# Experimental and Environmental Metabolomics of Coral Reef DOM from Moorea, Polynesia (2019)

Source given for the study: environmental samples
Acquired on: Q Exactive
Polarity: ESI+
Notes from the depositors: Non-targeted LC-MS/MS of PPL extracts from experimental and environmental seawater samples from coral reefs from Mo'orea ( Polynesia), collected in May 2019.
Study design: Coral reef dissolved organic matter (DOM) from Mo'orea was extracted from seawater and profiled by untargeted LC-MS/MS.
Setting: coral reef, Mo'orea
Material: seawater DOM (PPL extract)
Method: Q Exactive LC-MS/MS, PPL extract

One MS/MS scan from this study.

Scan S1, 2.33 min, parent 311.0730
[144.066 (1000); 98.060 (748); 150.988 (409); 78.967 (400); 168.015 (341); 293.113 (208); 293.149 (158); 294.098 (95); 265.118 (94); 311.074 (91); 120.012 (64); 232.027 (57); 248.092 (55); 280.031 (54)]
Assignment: Candidate ion formulas, none certain: C10H19N2O5S2+ (score 0.84, explains 61%). Top candidate: [M+H]+ of C10H18N2O5S2. Assuming C10H19N2O5S2+: main product ions: 280.031 C9H14NO5S2+, 232.027 C8H10NO5S+, 168.015 C4H10NO2S2+, 150.988 C4H7O2S2+, 144.066 C6H10NO3+, 120.012 C3H6NO2S+, 98.060 C5H8NO+, 78.967 CH3S2+.
